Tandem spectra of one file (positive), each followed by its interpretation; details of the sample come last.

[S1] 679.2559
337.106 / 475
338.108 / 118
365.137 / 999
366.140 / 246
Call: Formula candidates: C31H44NaO15+ 0.10; C28H43N2O17+ 0.10. It comes off at 9.8 min.

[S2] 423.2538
134.986 / 87 (C3H4O4P+)
152.996 / 360 (C3H6O5P+)
162.978 / 266 (C4H4O5P+)
163.982 / 55
180.991 / 999 (C4H6O6P+)
198.998 / 150
237.055 / 64 (C8H14O6P+ (loss of C12H26O))
420.419 / 65
421.205 / 44
421.422 / 41
Call: Tentatively dibutyl 2-dibutoxyphosphorylbutanedioate, CCCCOC(=O)CC(C(=O)OCCCC)P(=O)(OCCCC)OCCCC (C20H39O7P, [M+H]+). This scan alone may not settle the call. It comes off at 10.7 min.
Structure candidates for C20H39O7P [M+H]+, most likely first: dibutyl 2-dibutoxyphosphorylbutanedioate, CCCCOC(=O)CC(C(=O)OCCCC)P(=O)(OCCCC)OCCCC 57% | none of these 43%

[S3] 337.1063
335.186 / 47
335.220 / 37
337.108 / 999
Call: Tentative composition C18H18NaO5+. This scan alone may not settle the call. It comes off at 9.7 min.

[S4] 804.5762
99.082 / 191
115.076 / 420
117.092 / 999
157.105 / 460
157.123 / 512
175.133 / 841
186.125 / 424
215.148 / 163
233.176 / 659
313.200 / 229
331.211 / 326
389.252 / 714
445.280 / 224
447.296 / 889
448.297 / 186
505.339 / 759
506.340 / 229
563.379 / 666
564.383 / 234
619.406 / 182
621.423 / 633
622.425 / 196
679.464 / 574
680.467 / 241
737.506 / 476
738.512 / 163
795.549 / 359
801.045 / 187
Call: Small ions: 99.082 C6H11O+. It comes off at 9.8 min.

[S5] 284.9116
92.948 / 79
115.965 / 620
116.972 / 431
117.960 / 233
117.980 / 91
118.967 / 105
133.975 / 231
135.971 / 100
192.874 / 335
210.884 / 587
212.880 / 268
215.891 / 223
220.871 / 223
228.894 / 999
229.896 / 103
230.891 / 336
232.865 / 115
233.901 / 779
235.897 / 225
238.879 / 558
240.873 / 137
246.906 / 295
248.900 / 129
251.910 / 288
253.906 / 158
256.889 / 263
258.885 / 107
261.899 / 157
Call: Reads as inorganic or metal-containing ion. It comes off at 10.8 min.

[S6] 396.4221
88.075 / 22 (C4H10NO+)
102.094 / 17
115.966 / 14
144.139 / 34 (C8H18NO+)
172.171 / 68 (C10H22NO+)
186.188 / 11
200.202 / 15 (C12H26NO+ (loss of C14H28))
228.231 / 28 (C14H30NO+ (loss of C12H24))
284.296 / 70 (C18H38NO+ (loss of C8H16))
285.297 / 12
396.422 / 999 (C26H54NO+ (precursor))
Call: [M+H]+ of C26H53NO; a weak lead is N-octyloctadecanamide, CCCCCCCCCCCCCCCCCC(=O)NCCCCCCCC or something close to it. Likely class: Fatty Acyls. It comes off at 10.3 min.
Structure candidates for C26H53NO [M+H]+, most likely first: N-octyloctadecanamide, CCCCCCCCCCCCCCCCCC(=O)NCCCCCCCC 13% | N-hexadecyldecanamide, CCCCCCCCCCCCCCCCNC(=O)CCCCCCCCC 12% | 16-methyl-N-octylheptadecanamide, CCCCCCCCNC(=O)CCCCCCCCCCCCCCC(C)C 7% | N,N-dioctyldecanamide, CCCCCCCCCC(=O)N(CCCCCCCC)CCCCCCCC 4% | none of these 64%

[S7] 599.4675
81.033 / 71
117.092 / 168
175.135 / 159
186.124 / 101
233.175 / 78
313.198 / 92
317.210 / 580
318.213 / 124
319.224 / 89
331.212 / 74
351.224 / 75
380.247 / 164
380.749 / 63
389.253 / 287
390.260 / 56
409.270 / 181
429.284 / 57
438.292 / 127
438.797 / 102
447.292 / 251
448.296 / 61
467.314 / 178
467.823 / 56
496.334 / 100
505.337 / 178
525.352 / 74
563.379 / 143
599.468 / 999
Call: Tentative composition C38H63O5+. This scan alone may not settle the call. It comes off at 10.4 min.

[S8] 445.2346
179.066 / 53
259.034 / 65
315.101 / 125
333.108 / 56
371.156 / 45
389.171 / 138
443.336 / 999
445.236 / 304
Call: Tentative composition C20H39NaO7P+. Some main peaks are unassigned, so the spectrum may be mixed. It comes off at 10.6 min.

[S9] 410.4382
156.139 / 59 (C9H18NO+)
158.152 / 33
186.184 / 88 (C11H24NO+)
214.217 / 34 (C13H28NO+ (loss of C14H28))
242.250 / 46 (C15H32NO+ (loss of C12H24))
270.278 / 41 (C17H36NO+ (loss of C10H20))
408.422 / 142
410.437 / 999 (C27H56NO+ (precursor))
Call: Tentative composition C27H56NO+. It comes off at 10.6 min.
Structure candidates for C27H55NO [M+H]+, most likely first: N-pentyldocosanamide, CCCCCCCCCCCCCCCCCCCCCC(=O)NCCCCC 13% | N-heptylicosanamide, CCCCCCCCCCCCCCCCCCCC(=O)NCCCCCCC 4% | CCCCCCCCCCCCCCCCNC(=O)CCCCCCCCCC (in silico) 4% | none of these 79%

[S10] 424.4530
88.076 / 10 (C4H10NO+)
102.092 / 8 (C5H12NO+)
116.111 / 5
134.986 / 10
152.996 / 39
162.978 / 23
172.171 / 25 (C10H22NO+)
180.990 / 63
198.999 / 14
200.201 / 101 (C12H26NO+)
201.205 / 9
228.231 / 23 (C14H30NO+ (loss of C14H28))
256.266 / 34 (C16H34NO+ (loss of C12H24))
284.295 / 12 (C18H38NO+ (loss of C10H20))
312.327 / 6 (C20H42NO+ (loss of C8H16))
422.431 / 6
424.453 / 999 (C28H58NO+ (precursor))
Call: Likely formula C28H57NO ([M+H]+, ion C28H58NO+). Likely class: Fatty Acyls. This scan alone may not settle the call. It comes off at 10.9 min.
Structure candidates for C28H57NO [M+H]+, most likely first: N-hexadecyldodecanamide, CCCCCCCCCCCCCCCCNC(=O)CCCCCCCCCCC 41% | N-dodecylhexadecanamide, CCCCCCCCCCCCCCCC(=O)NCCCCCCCCCCCC 13% | N-octadecyldecanamide, CCCCCCCCCCCCCCCCCCNC(=O)CCCCCCCCC 7% | N-octylicosanamide, CCCCCCCCCCCCCCCCCCCC(=O)NCCCCCCCC 4% | N-tetradecyltetradecanamide, CCCCCCCCCCCCCCNC(=O)CCCCCCCCCCCCC 3% | none of these 32%

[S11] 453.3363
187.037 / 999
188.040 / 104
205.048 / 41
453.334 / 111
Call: Tentative composition C28H46NaO3+. It comes off at 10.2 min.
Structure candidates for C28H46O3 [M+Na]+, most likely first: Cc1c(O)cc2c(c1C=O)OC(C)(CCCC(C)CCCC(C)CCCC(C)C)CC2 11% | Cc1cc(O)c(C=O)c2c1OC(C)(CCCC(C)CCCC(C)CCCC(C)C)CC2 10% | CC(=O)c1c(O)ccc2c1OC(C)(CCCC(C)CCCC(C)CCCC(C)C)CC2 6% | CC(=O)c1cc2c(cc1O)OC(C)(CCCC(C)CCCC(C)CCCC(C)C)CC2 4% | none of these 69%

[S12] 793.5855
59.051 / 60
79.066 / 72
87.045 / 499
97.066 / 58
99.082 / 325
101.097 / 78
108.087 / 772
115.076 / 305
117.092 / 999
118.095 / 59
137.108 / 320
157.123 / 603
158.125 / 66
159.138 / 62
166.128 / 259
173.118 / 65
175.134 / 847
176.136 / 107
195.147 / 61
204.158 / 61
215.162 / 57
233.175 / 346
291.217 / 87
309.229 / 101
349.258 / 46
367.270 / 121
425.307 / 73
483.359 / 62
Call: Small ions: 137.108 C8H13N2+, 87.045 C4H7O2+, 59.051 C3H7O+. It comes off at 9.8 min.

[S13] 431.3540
95.085 / 39
137.061 / 91 (C8H9O2+)
151.076 / 349 (C9H11O2+)
152.081 / 41
161.062 / 50
165.055 / 202 (C9H9O3+)
165.092 / 213 (C10H13O2+)
167.071 / 999 (C9H11O3+)
168.075 / 115
175.074 / 56 (C11H11O2+)
175.113 / 31
177.091 / 84 (C11H13O2+)
179.071 / 111 (C10H11O3+)
179.107 / 38
181.086 / 75 (C10H13O3+)
189.090 / 96 (C12H13O2+)
191.110 / 54
192.080 / 55
193.086 / 129 (C11H13O3+)
203.106 / 91 (C13H15O2+)
205.122 / 40 (C13H17O2+)
207.101 / 163 (C12H15O3+)
217.123 / 95 (C14H17O2+)
221.117 / 65 (C13H17O3+)
231.140 / 40 (C15H19O2+)
429.314 / 52
431.353 / 185 (C28H47O3+ (precursor))
Call: Likely formula C28H46O3 ([M+H]+, ion C28H47O3+). It comes off at 10.1 min.
Structure candidates for C28H46O3 [M+H]+, most likely first: CC1=C(C)C2=C(CCC(C)(CCCC(C)CCCC(C)CCCC(C)C)O2)C(=O)C1=O 11% | CC(=CCC1=C(O)C(C)=C(C)C(=O)C1=O)CCCC(C)CCCC(C)CCCC(C)C 6% | Cc1c(O)cc2c(c1C)OC(C)(CCCC(C)CCCC(C)CCCC(C)C)CC2=O 5% | Cc1c(O)cc2c(c1C=O)OC(C)(CCCC(C)CCCC(C)CCCC(C)C)CC2 3% | none of these 75%

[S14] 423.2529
134.986 / 174 (C3H4O4P+)
152.995 / 491 (C3H6O5P+)
153.996 / 47
162.980 / 363 (C4H4O5P+)
180.990 / 999 (C4H6O6P+)
181.996 / 72
199.003 / 108
237.052 / 69 (C8H14O6P+ (loss of C12H26O))
321.147 / 55 (C14H26O6P+ (loss of C6H14O))
421.237 / 46
Call: Likely formula C20H39O7P ([M+H]+, ion C20H40O7P+). This scan alone may not settle the call. It comes off at 10.2 min.
Structure candidates for C20H39O7P [M+H]+, most likely first: dibutyl 2-dibutoxyphosphorylbutanedioate, CCCCOC(=O)CC(C(=O)OCCCC)P(=O)(OCCCC)OCCCC 30% | (1,4-dioctoxy-1,4-dioxobutan-2-yl)phosphonic acid, CCCCCCCCOC(=O)CC(C(=O)OCCCCCCCC)P(=O)(O)O 11% | none of these 59%

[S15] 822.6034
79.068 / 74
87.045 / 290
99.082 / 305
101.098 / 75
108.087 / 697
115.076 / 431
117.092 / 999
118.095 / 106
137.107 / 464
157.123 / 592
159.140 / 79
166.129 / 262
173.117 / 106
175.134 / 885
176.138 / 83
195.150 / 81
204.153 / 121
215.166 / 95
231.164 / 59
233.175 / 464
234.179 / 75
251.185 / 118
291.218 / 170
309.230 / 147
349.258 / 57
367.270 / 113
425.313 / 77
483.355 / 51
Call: Small ions: 101.098 C6H13O+, 87.045 C4H7O2+. It comes off at 10.0 min.

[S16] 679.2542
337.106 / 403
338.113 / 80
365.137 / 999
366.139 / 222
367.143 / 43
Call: Formula candidates: C40H39O10+ 0.20. It comes off at 10.3 min.

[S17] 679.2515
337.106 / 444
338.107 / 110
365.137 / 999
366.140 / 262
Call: Formula candidates: C40H39O10+ 0.15. It comes off at 11.1 min.

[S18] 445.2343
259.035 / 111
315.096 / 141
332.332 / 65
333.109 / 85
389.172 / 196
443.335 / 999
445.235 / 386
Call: Tentative composition C20H39NaO7P+. It comes off at 11.0 min.

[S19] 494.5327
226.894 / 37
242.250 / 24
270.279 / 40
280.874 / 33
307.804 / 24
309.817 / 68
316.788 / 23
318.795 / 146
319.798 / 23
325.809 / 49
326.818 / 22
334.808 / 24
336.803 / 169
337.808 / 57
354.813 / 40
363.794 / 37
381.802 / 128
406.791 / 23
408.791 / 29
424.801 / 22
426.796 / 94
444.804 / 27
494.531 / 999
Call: Reads as inorganic or metal-containing ion. It comes off at 11.0 min.

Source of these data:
Organism: Homo sapiens
Instrument: maXis
Preparation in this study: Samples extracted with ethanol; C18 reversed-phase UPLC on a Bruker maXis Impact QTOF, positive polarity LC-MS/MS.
Method: C18 RP-UPLC maXis Impact positive mode
Clinical group: healthy late preterm infant
Material: feces
Tags: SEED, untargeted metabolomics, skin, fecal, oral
